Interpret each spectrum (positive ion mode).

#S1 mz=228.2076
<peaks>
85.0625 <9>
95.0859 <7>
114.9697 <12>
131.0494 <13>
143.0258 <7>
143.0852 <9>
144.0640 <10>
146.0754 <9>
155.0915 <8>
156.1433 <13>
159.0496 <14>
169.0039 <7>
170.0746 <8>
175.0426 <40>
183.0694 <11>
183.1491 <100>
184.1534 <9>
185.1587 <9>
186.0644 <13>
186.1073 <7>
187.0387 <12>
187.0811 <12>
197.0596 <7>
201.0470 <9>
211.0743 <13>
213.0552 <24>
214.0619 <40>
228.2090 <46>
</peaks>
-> Ion formula probably C12H26N3O+. This spectrum alone may not be enough to confirm it. Much of the strong signal is not assigned to this ion. Eluted at 2.9 min.

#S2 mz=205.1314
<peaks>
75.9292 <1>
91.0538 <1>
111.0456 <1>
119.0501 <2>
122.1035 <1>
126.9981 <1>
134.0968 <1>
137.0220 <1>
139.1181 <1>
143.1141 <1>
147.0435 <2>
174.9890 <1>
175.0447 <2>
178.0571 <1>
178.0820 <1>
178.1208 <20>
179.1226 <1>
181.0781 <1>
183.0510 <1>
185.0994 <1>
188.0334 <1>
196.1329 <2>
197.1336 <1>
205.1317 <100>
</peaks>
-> Ion formula probably C10H18N2NaO+. Eluted at 2.9 min.
Peak assignments: 178.1208 C9H17NNaO+ (loss of HCN); 205.1317 C10H18N2NaO+ precursor

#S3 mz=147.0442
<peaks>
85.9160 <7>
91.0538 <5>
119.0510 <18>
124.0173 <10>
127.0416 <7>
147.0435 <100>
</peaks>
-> The ion is C9H7O2+. Eluted at 2.9 min.

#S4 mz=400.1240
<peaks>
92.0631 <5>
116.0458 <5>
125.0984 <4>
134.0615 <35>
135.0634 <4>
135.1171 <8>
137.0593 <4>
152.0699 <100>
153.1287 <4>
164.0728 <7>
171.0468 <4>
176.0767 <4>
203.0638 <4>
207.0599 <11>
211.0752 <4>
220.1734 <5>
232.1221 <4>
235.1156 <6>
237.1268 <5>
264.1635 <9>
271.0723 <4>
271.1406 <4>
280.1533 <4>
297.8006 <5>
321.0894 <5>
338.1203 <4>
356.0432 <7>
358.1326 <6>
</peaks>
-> Ion C17H22NO10+, likely [M+H]+ of C17H21NO10; structure open. A better scan would help confirm this. Eluted at 3.0 min.
Peak assignments: 135.1171 C10H15+; 137.0593 C8H9O2+; 152.0699 C8H10NO2+; 211.0752 C14H11O2+ (loss of C3H11NO8)
Possible structures for C17H21NO10 [M+H]+ (probability): CNc1ccccc1C(=O)OC1OC(COC(=O)CC(=O)O)C(O)C(O)C1O (in silico): 12%; other: 88%

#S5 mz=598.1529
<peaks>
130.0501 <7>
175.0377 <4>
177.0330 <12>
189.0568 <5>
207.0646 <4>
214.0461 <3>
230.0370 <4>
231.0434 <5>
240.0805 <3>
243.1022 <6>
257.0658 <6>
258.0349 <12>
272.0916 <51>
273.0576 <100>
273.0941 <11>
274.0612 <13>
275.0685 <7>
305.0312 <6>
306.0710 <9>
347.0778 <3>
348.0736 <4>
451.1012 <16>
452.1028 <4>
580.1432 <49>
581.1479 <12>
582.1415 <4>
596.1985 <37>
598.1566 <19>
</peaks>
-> Neutral losses: H2O to 580.1432. Tentative formulas, best first: C27H29NNaO13+, score 0.68; C20H34NNaO16P+, score 0.21. If right, neutral C27H29NO13, [M+Na]+. Assuming C27H29NNaO13+: fragments: 580.1432 C27H27NNaO12+, 305.0312 C14H9O8+, 275.0685 C16H12NaO3+, 272.0916 C15H14NO4+, 257.0658 C11H13O7+, 243.1022 C15H15O3+, 207.0646 C11H11O4+, 175.0377 C8H8NaO3+, 130.0501 C5H8NO3+. Eluted at 3.0 min.

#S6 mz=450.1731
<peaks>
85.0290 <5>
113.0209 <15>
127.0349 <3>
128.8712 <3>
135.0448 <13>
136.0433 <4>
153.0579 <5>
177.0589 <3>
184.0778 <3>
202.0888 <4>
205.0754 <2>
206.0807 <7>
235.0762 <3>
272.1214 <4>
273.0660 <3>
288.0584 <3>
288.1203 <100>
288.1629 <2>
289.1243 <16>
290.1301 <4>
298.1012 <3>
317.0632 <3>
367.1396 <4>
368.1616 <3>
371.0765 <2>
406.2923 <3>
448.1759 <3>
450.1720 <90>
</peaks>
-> Ion C20H29NNaO9+, likely [M+Na]+ of C20H29NO9; structure open. Eluted at 3.0 min.
Peak assignments: 85.0290 C4H5O2+; 113.0209 C3H6NaO3+; 135.0448 C8H7O2+; 206.0807 C11H12NO3+; 288.1203 C14H19NNaO4+ (loss of C6H10O5); 450.1720 C20H29NNaO9+ precursor

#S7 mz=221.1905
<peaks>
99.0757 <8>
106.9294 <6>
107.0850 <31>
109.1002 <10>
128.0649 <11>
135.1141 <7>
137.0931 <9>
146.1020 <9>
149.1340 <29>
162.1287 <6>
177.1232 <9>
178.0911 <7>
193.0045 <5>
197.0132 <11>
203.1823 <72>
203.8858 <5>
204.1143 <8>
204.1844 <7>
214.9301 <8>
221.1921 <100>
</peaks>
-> Fragments with one fitting formula: 162.1287 C11H16N+, 107.0850 C8H11+. Eluted at 3.0 min.

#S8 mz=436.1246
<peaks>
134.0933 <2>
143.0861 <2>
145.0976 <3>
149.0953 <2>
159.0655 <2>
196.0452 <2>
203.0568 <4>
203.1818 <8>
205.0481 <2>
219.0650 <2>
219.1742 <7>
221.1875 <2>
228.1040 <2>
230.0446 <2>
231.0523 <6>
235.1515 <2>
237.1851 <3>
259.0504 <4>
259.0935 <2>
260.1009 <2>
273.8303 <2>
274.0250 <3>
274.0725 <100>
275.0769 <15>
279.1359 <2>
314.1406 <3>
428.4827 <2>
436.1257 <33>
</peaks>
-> The ion is C20H22NO10+. A better scan would help confirm this. Eluted at 3.1 min.
Peak assignments: 274.0725 C14H12NO5+ (loss of C6H10O5); 436.1257 C20H22NO10+ precursor

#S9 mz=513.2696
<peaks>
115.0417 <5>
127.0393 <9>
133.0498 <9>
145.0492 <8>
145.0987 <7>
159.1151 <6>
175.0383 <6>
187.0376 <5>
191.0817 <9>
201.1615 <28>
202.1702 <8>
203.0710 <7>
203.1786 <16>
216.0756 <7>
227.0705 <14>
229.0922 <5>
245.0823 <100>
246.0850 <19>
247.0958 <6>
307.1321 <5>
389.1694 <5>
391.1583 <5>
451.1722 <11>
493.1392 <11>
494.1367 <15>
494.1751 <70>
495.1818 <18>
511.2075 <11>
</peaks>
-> Ion formula probably C26H41O10+. Much of the strong signal is not assigned to this ion. Eluted at 3.1 min.

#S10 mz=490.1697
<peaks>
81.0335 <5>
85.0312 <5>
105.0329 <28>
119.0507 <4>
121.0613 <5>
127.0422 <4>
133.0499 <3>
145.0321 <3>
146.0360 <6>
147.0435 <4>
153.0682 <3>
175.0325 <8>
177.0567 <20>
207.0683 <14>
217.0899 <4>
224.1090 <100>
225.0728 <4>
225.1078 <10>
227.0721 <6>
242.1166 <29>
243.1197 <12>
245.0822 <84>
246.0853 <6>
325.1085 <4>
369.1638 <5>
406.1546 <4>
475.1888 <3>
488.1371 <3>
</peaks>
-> Ion C24H28NO10+, likely [M+H]+ of C24H27NO10; structure open. Eluted at 3.1 min.
Peak assignments: 81.0335 C5H5O+; 105.0329 C7H5O+; 147.0435 C9H7O2+; 177.0567 C13H7N+•; 207.0683 C14H9NO+•; 242.1166 C12H18O5+•; 245.0822 C14H13O4+; 325.1085 C19H17O5+ (loss of C5H11NO5)
Possible structures for C24H27NO10 [M+H]+ (probability): O=C(O)CC(=O)OCC1OC(OC(CNC(=O)c2ccccc2)c2ccccc2)C(O)C(O)C1O (in silico): 22%; other: 78%

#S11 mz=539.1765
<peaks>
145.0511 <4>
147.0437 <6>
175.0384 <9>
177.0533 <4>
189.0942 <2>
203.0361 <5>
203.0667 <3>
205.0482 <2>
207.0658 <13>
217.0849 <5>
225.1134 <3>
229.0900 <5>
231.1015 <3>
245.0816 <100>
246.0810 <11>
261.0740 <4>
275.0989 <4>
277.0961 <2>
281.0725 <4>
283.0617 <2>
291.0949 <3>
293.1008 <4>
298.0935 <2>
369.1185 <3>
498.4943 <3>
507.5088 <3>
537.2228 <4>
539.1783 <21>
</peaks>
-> Ion formula probably C25H31O13+. Eluted at 3.1 min.
Peak assignments: 147.0437 C9H7O2+; 175.0384 C10H7O3+; 207.0658 C11H11O4+; 245.0816 C14H13O4+; 539.1783 C25H31O13+ precursor

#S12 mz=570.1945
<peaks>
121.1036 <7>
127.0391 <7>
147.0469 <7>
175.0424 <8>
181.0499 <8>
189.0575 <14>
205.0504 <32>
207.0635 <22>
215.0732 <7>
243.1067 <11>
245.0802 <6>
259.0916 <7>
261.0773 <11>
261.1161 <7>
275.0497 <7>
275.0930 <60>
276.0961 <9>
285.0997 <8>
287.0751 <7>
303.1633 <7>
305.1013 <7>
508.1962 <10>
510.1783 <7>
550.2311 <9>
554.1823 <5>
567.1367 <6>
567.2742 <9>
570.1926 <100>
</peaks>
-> Ion C27H33NNaO11+, likely [M+Na]+ of C27H33NO11; structure open. A better scan would help confirm this. Eluted at 3.1 min.
Peak assignments: 127.0391 C6H7O3+; 181.0499 C9H9O4+; 205.0504 C11H9O4+; 207.0635 C9H12NaO4+; 215.0732 C16H9N+•; 243.1067 C8H19O8+; 245.0802 C14H13O4+; 261.0773 C14H13O5+; 261.1161 C18H15NO+•; 275.0930 C15H15O5+; 285.0997 C16H15NO4+•; 287.0751 C10H16NaO8+; 303.1633 C21H21NO+•; 508.1962 C26H31NNaO8+ (loss of CH2O3); 510.1783 C27H28NO9+ (loss of H5NaO2); 570.1926 C27H33NNaO11+ precursor

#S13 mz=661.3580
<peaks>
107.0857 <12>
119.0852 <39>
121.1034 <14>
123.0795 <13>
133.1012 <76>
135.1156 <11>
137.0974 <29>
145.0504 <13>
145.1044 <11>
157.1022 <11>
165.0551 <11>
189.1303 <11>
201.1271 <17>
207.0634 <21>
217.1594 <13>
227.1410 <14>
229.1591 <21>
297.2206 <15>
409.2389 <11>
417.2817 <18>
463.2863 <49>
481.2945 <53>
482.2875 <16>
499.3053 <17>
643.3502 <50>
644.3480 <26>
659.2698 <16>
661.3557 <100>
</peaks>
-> Ion formula probably C36H53O11+. Eluted at 3.1 min.
Peak assignments: 107.0857 C8H11+; 119.0852 C9H11+; 133.1012 C10H13+; 145.0504 C6H9O4+; 157.1022 C12H13+; 165.0551 C9H9O3+; 201.1271 C14H17O+; 217.1594 C15H21O+; 229.1591 C16H21O+; 297.2206 C21H29O+; 409.2389 C26H33O4+; 417.2817 C29H37O2+; 463.2863 C30H39O4+ (loss of C6H14O7); 481.2945 C30H41O5+ (loss of C6H12O6); 482.2875 C26H42O8+•; 499.3053 C30H43O6+ (loss of C6H10O5); 643.3502 C36H51O10+ (loss of H2O); 661.3557 C36H53O11+ precursor

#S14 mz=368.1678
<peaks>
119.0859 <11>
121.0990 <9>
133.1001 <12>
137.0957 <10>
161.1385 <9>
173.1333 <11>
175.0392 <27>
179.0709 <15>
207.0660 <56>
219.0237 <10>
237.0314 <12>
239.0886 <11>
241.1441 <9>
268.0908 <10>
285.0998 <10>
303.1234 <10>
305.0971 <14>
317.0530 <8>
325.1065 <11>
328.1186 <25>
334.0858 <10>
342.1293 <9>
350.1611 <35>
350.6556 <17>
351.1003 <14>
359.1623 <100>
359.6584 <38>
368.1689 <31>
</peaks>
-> Fragments with one fitting formula: 173.1333 C13H17+, 119.0859 C9H11+. Eluted at 3.1 min.

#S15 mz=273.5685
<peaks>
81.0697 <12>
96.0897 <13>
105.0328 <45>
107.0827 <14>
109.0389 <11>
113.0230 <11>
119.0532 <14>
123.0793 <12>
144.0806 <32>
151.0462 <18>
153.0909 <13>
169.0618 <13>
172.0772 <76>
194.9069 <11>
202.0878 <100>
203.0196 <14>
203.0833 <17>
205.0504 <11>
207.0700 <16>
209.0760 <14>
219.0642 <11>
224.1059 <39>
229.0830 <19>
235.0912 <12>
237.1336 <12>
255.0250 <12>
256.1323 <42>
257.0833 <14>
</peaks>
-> No confident match or formula. Eluted at 3.1 min.

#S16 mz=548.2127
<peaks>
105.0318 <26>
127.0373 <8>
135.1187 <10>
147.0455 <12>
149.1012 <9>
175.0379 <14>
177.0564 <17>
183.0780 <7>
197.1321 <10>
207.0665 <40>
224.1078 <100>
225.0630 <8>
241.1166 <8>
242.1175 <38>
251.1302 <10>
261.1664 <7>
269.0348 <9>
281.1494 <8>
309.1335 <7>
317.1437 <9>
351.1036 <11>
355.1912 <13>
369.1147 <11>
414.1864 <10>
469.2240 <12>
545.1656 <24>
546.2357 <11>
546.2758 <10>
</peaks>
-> Ion formula probably C27H34NO11+. Eluted at 3.1 min.
Peak assignments: 197.1321 C15H17+; 207.0665 C11H11O4+; 224.1078 C15H14NO+; 242.1175 C15H16NO2+; 251.1302 C17H17NO+•; 309.1335 C16H21O6+; 317.1437 C11H25O10+; 355.1912 C22H27O4+ (loss of C5H7NO7); 369.1147 C24H17O4+ (loss of C3H17NO7)

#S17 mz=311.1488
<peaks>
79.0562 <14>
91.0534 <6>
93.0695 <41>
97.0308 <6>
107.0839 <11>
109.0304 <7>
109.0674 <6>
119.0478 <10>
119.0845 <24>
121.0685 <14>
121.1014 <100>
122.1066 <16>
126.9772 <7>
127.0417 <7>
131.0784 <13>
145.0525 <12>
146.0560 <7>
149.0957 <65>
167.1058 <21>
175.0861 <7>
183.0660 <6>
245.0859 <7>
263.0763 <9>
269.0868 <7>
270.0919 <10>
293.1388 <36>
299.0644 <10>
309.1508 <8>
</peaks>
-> Ion formula probably C16H23O6+. A better scan would help confirm this. Eluted at 3.1 min.
Peak assignments: 93.0695 C7H9+; 121.1014 C9H13+ (loss of C7H10O6); 149.0957 C10H13O+ (loss of C6H10O5); 183.0660 C9H11O4+ (loss of C7H12O2); 293.1388 C16H21O5+ (loss of H2O)

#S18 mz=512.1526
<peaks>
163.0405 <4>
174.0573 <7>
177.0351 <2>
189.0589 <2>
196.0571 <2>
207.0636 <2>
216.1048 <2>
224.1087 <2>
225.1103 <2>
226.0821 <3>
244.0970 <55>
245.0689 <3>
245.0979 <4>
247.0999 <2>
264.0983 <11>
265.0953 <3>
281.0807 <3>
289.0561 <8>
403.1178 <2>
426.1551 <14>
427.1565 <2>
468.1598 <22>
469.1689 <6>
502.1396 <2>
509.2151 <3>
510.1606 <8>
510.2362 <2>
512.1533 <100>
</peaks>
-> Ion C24H27NNaO10+, likely [M+Na]+ of C24H27NO10; structure open. Eluted at 3.1 min.
Peak assignments: 244.0970 C14H14NO3+; 264.0983 C12H17NaO5+•; 281.0807 C17H13O4+; 289.0561 C11H13O9+; 512.1533 C24H27NNaO10+ precursor

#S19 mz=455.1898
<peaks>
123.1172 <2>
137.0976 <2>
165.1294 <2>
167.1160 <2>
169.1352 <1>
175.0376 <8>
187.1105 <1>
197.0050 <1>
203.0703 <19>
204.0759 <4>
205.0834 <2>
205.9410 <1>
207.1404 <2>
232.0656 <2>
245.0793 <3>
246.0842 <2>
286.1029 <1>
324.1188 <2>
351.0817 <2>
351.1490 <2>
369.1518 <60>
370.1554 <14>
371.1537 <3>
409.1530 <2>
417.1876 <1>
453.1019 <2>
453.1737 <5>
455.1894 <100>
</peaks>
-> Ion C20H32NaO10+, likely [M+Na]+ of C20H32O10; structure open. Eluted at 3.1 min.
Peak assignments: 175.0376 C8H8NaO3+; 203.0703 C12H11O3+; 245.0793 C12H14NaO4+; 369.1518 C16H26NaO8+ (loss of C4H6O2); 455.1894 C20H32NaO10+ precursor

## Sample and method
Source: Citrus sinensis
MS platform: maXis 4G
Preparation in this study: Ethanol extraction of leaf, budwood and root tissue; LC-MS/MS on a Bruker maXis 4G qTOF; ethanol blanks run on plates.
This injection: strain: Valencia scion; disease rating: 3; genotype: rootstock Swingle; extract: ethanol; setting: orchard grove; material: Leaf
Study: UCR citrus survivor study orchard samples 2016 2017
